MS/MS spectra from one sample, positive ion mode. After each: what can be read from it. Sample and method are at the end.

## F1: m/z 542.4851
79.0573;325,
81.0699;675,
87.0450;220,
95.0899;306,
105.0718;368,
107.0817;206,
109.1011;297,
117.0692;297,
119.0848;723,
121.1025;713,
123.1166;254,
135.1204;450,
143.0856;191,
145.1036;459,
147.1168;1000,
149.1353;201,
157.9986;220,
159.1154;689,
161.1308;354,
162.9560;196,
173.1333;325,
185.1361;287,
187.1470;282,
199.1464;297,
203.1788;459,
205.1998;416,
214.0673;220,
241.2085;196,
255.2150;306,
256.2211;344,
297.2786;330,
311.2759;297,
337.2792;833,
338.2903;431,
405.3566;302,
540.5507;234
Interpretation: Formula: undetermined. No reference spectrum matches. Retention 505 s.

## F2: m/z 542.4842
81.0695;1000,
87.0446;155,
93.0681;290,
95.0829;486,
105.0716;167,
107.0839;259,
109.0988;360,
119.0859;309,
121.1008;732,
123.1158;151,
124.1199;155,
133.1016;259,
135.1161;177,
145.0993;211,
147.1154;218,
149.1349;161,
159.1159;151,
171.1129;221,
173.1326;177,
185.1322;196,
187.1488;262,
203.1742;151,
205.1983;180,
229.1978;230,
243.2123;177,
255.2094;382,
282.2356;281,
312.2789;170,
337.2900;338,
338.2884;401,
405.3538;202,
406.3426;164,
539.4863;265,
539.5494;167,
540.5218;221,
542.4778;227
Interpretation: Formula: undetermined. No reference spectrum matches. Retention 506 s.

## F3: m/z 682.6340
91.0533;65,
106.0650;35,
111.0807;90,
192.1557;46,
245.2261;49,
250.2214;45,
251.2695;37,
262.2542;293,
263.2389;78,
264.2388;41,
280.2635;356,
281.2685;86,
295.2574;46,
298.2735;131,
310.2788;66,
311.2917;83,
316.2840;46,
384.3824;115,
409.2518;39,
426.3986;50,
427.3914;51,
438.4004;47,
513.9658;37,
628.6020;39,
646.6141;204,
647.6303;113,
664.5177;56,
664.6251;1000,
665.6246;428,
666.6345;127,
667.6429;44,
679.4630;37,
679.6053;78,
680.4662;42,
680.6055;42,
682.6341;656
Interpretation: Ion C42H84NO5+, likely [M+H]+ of C42H83NO5; structure open. Likely class: Sphingolipids. Retention 510 s.
Assigned peaks: m/z 91.0533 C7H7+; m/z 111.0807 C7H11O+; m/z 245.2261 C18H29+; m/z 262.2542 C18H32N+; m/z 280.2635 C18H34NO+; m/z 298.2735 C18H36NO2+; m/z 316.2840 C18H38NO3+; m/z 384.3824 C24H50NO2+; m/z 646.6141 C42H80NO3+ (2 H2O lost); m/z 664.6251 C42H82NO4+ (H2O lost); m/z 682.6341 C42H84NO5+ precursor

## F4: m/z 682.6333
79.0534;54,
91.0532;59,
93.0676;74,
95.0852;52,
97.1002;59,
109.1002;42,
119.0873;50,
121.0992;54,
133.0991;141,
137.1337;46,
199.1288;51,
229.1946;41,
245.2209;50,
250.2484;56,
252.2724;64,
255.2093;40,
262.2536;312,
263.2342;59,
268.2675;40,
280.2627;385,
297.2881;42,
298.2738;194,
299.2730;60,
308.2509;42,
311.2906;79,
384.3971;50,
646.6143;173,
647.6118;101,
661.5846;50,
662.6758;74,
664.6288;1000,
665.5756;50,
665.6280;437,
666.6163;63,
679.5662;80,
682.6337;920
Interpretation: The ion is C42H84NO5+. Likely class: Sphingolipids. Retention 510 s.
Assigned peaks: m/z 79.0534 C6H7+; m/z 91.0532 C7H7+; m/z 95.0852 C7H11+; m/z 97.1002 C7H13+; m/z 109.1002 C8H13+; m/z 229.1946 C17H25+; m/z 262.2536 C18H32N+; m/z 280.2627 C18H34NO+; m/z 298.2738 C18H36NO2+; m/z 299.2730 C22H35+; m/z 646.6143 C42H80NO3+ (2 H2O lost); m/z 682.6337 C42H84NO5+ precursor

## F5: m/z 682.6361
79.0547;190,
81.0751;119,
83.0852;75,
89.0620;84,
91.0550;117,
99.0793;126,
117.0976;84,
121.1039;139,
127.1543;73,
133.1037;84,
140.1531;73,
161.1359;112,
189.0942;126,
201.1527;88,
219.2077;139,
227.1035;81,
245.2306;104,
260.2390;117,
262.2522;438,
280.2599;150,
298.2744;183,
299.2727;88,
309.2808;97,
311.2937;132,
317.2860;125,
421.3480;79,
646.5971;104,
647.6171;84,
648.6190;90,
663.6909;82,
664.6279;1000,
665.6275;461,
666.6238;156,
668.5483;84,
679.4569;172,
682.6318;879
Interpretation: The ion is C42H84NO5+. Retention 511 s.

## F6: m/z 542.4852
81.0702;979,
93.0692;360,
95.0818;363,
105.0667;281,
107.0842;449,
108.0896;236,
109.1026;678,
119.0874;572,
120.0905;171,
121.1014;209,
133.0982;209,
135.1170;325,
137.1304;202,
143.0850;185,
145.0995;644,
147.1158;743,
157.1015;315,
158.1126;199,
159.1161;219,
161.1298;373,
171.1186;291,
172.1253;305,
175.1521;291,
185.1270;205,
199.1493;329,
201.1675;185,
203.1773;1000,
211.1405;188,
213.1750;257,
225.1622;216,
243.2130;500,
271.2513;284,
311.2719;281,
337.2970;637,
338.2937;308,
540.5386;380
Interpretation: Formula: undetermined. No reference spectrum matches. Retention 517 s.

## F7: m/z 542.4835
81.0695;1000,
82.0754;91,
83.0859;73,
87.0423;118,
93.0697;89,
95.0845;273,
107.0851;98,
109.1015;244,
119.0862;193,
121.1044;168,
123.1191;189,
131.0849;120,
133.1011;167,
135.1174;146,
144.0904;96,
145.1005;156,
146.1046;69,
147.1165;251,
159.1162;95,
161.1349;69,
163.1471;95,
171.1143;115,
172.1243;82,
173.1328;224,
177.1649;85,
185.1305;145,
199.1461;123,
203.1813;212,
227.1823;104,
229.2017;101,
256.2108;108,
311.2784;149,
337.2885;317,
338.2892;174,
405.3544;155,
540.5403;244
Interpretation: Formula: undetermined. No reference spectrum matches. Retention 518 s.

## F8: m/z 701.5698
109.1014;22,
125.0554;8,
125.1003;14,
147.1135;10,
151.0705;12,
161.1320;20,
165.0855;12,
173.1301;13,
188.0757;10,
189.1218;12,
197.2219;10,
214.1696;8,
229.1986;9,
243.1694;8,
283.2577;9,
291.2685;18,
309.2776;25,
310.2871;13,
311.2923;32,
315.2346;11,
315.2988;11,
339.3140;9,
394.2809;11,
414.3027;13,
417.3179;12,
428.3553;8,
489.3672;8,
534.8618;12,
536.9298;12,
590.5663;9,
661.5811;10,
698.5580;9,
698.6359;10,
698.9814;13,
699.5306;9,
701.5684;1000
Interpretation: Formula: undetermined. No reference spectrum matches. Retention 520 s.

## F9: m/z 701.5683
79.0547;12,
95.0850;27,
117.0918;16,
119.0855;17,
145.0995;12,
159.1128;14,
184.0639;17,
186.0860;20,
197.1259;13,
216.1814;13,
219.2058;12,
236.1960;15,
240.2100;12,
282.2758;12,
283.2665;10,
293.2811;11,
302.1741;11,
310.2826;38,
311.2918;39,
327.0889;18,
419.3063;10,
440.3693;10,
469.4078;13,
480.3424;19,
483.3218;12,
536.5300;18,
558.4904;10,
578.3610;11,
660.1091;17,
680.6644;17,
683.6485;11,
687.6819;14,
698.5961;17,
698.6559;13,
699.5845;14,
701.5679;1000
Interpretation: Formula: undetermined. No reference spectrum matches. Retention 522 s.

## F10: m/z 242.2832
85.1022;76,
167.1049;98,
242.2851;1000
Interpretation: The ion is C16H36N+. This scan alone may not settle the call. Retention 539 s.

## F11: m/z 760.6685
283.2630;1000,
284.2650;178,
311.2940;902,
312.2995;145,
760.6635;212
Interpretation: Tentatively CCCCCCCCCCCCCCCCCC(=O)OCCOCCOCCOCCOCCOC(=O)CCCCCCCCCCCCCCC or a related isomer (C44H86O8, [M+NH4]+). Likely class: Glycerolipids. Retention 540 s.
Structure candidates for C44H86O8 [M+NH4]+, most likely first: CCCCCCCCCCCCCCCCCC(=O)OCCOCCOCCOCCOCCOC(=O)CCCCCCCCCCCCCCC 0.53; something else 0.47
Assigned peaks: m/z 283.2630 C18H35O2+; m/z 311.2940 C20H39O2+; m/z 760.6635 C44H90NO8+ precursor

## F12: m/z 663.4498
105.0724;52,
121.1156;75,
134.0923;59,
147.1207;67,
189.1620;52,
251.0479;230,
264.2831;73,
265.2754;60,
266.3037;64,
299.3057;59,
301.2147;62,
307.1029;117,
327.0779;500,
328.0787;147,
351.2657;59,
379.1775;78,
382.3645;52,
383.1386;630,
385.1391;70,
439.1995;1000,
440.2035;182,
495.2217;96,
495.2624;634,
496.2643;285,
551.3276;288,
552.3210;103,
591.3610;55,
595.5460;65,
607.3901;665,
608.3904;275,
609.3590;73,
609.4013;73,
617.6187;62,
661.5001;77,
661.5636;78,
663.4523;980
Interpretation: Likely Tris(2,4-di-tert-butylphenyl)phosphate, CC(C)(C)c1ccc(OP(=O)(Oc2ccc(C(C)(C)C)cc2C(C)(C)C)Oc2ccc(C(C)(C)C)cc2C(C)(C)C)c(C(C)(C)C)c1 (C42H63O4P, [M+H]+). Likely class: Organic phosphoric acids and derivatives. Retention 558 s.
Structure candidates for C42H63O4P [M+H]+, most likely first: Tris(2,4-di-tert-butylphenyl)phosphate, CC(C)(C)c1ccc(OP(=O)(Oc2ccc(C(C)(C)C)cc2C(C)(C)C)Oc2ccc(C(C)(C)C)cc2C(C)(C)C)c(C(C)(C)C)c1 0.77; something else 0.23
Assigned peaks: m/z 383.1386 C22H24O4P+; m/z 495.2624 C30H40O4P+; m/z 551.3276 C34H48O4P+; m/z 591.3610 C37H52O4P+ (C5H12 lost); m/z 607.3901 C38H56O4P+ (C4H8 lost); m/z 663.4523 C42H64O4P+ precursor

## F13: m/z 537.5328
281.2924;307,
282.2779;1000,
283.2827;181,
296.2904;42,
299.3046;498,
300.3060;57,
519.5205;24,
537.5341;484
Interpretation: Tentatively N-[2-(hexadecanoylamino)ethyl]hexadecanamide, CCCCCCCCCCCCCCCC(=O)NCCNC(=O)CCCCCCCCCCCCCCC or a related isomer (C34H68N2O2, [M+H]+). Likely class: Fatty Acyls. This scan alone may not settle the call. Retention 558 s.
Structure candidates for C34H68N2O2 [M+H]+, most likely first: N-[2-(hexadecanoylamino)ethyl]hexadecanamide, CCCCCCCCCCCCCCCC(=O)NCCNC(=O)CCCCCCCCCCCCCCC 0.59; something else 0.41
Assigned peaks: m/z 282.2779 C18H36NO+; m/z 299.3046 C18H39N2O+; m/z 537.5341 C34H69N2O2+ precursor

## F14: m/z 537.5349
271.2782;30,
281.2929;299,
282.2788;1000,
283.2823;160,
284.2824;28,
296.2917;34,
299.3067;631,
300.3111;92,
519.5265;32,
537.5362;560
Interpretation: Tentatively N-[2-(hexadecanoylamino)ethyl]hexadecanamide, CCCCCCCCCCCCCCCC(=O)NCCNC(=O)CCCCCCCCCCCCCCC or a related isomer (C34H68N2O2, [M+H]+). Likely class: Fatty Acyls. Retention 559 s.
Structure candidates for C34H68N2O2 [M+H]+, most likely first: N-[2-(hexadecanoylamino)ethyl]hexadecanamide, CCCCCCCCCCCCCCCC(=O)NCCNC(=O)CCCCCCCCCCCCCCC 0.67; something else 0.33
Assigned peaks: m/z 281.2929 C18H37N2+; m/z 282.2788 C18H36NO+; m/z 299.3067 C18H39N2O+; m/z 537.5362 C34H69N2O2+ precursor

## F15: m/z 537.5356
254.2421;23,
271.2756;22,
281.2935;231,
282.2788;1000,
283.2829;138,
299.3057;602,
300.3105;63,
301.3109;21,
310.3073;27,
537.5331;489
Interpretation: Tentatively N-[2-(hexadecanoylamino)ethyl]hexadecanamide, CCCCCCCCCCCCCCCC(=O)NCCNC(=O)CCCCCCCCCCCCCCC or a related isomer (C34H68N2O2, [M+H]+). Likely class: Fatty Acyls. Retention 560 s.
Structure candidates for C34H68N2O2 [M+H]+, most likely first: N-[2-(hexadecanoylamino)ethyl]hexadecanamide, CCCCCCCCCCCCCCCC(=O)NCCNC(=O)CCCCCCCCCCCCCCC 0.67; something else 0.33
Assigned peaks: m/z 281.2935 C18H37N2+; m/z 282.2788 C18H36NO+; m/z 299.3057 C18H39N2O+; m/z 537.5331 C34H69N2O2+ precursor

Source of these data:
Acquired on: maXis
Study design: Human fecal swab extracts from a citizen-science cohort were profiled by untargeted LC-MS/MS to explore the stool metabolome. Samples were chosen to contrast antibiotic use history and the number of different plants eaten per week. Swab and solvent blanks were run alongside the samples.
Run type: blank
Dataset: AMG 500 09202016
Tags: Fecal, American Gut, Vegetarian, Carnivore
